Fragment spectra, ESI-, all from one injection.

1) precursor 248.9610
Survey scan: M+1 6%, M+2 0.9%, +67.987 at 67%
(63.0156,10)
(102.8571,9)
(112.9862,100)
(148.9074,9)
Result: Likely inorganic or metal-containing ion. Estimated probability 0.65. Retention time: 41.4 min. Energy setting: 37.

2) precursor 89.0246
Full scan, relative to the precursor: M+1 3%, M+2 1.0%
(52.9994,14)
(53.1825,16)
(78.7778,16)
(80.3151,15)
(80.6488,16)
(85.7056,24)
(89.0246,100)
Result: Ion formula probably C3H5O3-. This scan alone may not settle the call. Much of the strong signal is not assigned to this ion. Retention time: 41.4 min. Energy setting: 37.

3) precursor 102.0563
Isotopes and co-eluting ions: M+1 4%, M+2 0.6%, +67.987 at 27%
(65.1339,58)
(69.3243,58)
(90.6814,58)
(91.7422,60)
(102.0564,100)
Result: Ion formula probably C4H8NO2-. Possibly formed in the source. Much of the strong signal is not assigned to this ion. Retention time: 41.4 min. Energy setting: 37.

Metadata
Organism: Mus musculus
Acquired on: Thermo Q Exactive Plus Orbitrap
Preparation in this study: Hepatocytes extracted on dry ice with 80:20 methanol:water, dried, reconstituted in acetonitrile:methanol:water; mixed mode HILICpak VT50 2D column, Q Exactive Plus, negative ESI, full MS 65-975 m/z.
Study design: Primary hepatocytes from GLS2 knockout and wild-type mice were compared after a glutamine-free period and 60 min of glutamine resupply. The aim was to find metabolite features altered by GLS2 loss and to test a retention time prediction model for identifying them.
Genotype: wild type
Treatment: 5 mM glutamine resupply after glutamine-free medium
Time: 60 min after glutamine
Material: primary hepatocytes
Project: GLS2KO vs WT mouse hepatocytes
